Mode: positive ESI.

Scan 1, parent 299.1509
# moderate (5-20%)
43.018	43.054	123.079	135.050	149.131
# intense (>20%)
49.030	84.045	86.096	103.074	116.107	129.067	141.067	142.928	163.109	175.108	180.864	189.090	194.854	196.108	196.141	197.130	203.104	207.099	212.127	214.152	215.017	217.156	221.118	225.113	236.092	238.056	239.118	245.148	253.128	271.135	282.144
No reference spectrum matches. Formula: undetermined. By mass alone: 86.096 C5H12N+, 84.045 C4H6NO+, 43.054 C3H7+, 43.018 C2H3O+.

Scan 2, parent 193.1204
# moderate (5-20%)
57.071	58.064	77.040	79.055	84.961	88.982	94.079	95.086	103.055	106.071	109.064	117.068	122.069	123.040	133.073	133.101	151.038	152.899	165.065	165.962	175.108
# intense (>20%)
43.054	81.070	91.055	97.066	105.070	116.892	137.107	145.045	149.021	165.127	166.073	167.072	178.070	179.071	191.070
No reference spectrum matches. Formula: undetermined. By mass alone: 137.107 C8H13N2+, 133.101 C10H13+, 95.086 C7H11+, 81.070 C6H9+, 58.064 C3H8N+, 57.071 C4H9+, 43.054 C3H7+.

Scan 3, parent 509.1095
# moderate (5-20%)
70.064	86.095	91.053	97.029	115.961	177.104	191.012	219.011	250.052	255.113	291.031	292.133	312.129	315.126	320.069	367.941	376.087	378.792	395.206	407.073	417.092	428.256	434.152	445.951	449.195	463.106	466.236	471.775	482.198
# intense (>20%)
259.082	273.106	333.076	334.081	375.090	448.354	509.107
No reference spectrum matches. Formula: undetermined. Precursor loses C6H8O6 to 333.076. By mass alone: 86.095 C5H12N+, 70.064 C4H8N+.

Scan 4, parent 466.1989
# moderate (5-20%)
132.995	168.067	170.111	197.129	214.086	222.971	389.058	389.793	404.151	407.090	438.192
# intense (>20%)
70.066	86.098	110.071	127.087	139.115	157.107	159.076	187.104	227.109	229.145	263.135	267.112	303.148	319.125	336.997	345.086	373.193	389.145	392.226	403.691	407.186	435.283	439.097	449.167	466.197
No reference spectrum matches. Formula: undetermined. By mass alone: 70.066 C4H8N+.

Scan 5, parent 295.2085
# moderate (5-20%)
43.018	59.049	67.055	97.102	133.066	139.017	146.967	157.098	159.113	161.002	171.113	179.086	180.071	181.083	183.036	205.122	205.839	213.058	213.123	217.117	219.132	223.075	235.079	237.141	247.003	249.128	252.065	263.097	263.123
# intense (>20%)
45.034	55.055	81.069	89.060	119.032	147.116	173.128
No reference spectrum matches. Formula: undetermined. By mass alone: 97.102 C7H13+, 89.060 C4H9O2+, 67.055 C5H7+, 59.049 C3H7O+, 55.055 C4H7+, 45.034 C2H5O+, 43.018 C2H3O+.

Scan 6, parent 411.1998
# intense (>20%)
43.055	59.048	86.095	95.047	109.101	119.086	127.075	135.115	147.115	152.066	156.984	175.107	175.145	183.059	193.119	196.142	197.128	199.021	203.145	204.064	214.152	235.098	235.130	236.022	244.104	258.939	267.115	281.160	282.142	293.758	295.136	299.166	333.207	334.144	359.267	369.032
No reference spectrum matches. Formula: undetermined. By mass alone: 119.086 C9H11+, 109.101 C8H13+, 43.055 C3H7+.

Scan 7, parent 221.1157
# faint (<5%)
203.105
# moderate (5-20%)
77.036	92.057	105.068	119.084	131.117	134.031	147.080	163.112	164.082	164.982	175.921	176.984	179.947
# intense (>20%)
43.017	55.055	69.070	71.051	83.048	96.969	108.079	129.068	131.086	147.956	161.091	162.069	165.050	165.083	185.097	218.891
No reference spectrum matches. Formula: undetermined. By mass alone: 69.070 C5H9+, 55.055 C4H7+, 43.017 C2H3O+.

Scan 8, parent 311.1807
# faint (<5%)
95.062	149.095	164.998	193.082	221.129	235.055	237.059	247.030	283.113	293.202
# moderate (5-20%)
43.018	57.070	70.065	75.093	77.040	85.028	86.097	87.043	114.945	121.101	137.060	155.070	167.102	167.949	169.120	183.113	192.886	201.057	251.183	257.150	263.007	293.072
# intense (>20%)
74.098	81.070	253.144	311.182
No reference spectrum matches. Formula: undetermined. Precursor loses 3 H2O to 257.150. By mass alone: 121.101 C9H13+, 87.043 C4H7O2+, 86.097 C5H12N+, 81.070 C6H9+, 70.065 C4H8N+, 57.070 C4H9+, 43.018 C2H3O+.

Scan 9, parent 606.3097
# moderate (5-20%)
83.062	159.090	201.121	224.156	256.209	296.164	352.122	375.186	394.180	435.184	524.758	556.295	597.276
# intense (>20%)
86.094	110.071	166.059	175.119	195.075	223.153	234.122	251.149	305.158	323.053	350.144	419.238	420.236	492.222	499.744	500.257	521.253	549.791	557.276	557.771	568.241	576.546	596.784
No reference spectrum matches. Formula: undetermined. By mass alone: 110.071 C5H8N3+.

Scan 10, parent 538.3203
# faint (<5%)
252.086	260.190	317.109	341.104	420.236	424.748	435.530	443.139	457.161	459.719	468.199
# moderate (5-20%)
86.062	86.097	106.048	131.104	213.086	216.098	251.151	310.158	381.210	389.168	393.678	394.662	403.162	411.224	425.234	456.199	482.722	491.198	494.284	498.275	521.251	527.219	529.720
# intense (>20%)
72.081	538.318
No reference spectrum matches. Formula: undetermined. By mass alone: 86.097 C5H12N+, 72.081 C4H10N+.

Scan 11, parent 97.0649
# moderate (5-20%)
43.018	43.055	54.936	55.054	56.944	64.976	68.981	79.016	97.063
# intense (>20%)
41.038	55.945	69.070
Tentative composition C6H9O+. This spectrum alone may not be enough to confirm it. Some main peaks are unassigned, so the spectrum may be mixed.

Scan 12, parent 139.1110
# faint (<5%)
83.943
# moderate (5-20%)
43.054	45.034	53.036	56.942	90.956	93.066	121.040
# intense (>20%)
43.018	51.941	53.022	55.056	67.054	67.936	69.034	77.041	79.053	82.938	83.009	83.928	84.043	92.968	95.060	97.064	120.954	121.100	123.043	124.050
Tentative composition C9H15O+. Some main peaks are unassigned, so the spectrum may be mixed.

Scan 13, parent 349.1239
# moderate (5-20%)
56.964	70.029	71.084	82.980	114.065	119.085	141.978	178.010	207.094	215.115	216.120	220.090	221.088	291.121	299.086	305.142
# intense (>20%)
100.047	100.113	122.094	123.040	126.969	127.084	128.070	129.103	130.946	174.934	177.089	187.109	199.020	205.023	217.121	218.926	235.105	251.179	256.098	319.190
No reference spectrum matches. Formula: undetermined. By mass alone: 114.065 C4H8N3O+, 100.113 C6H14N+, 70.029 C3H4NO+.

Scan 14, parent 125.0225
# faint (<5%)
95.047	125.024 [C6H5O3+ precursor]
# moderate (5-20%)
50.055	68.996	106.952
# intense (>20%)
41.039 [C3H5+]	43.018 [C2H3O+]	51.024 [C4H3+]	53.039 [C4H5+]	55.055	56.966	57.935	65.038	67.054	69.034 [C4H5O+]	79.017 [C5H3O+]	96.068	97.028 [C5H5O2+]	98.962	107.061	110.037
Tentative composition C6H5O3+. Estimated probability 0.66.

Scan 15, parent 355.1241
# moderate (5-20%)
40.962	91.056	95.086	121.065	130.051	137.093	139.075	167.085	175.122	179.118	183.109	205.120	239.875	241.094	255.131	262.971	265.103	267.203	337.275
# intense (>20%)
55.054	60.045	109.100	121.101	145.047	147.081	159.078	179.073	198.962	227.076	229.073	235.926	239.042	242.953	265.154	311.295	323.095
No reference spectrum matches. Formula: undetermined. By mass alone: 121.101 C9H13+, 95.086 C7H11+, 60.045 C2H6NO+, 55.054 C4H7+.

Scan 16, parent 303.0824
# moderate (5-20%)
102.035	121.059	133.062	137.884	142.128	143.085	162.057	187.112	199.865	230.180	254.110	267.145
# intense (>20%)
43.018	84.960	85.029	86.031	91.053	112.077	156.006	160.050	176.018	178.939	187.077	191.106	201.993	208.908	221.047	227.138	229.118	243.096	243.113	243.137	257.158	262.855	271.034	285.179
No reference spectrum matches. Formula: undetermined. By mass alone: 143.085 C11H11+, 102.035 C7H4N+, 85.029 C4H5O2+, 43.018 C2H3O+.

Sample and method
Organism or sample type: Homo sapiens
Instrument: 6545 Q-TOF LC/MS
Data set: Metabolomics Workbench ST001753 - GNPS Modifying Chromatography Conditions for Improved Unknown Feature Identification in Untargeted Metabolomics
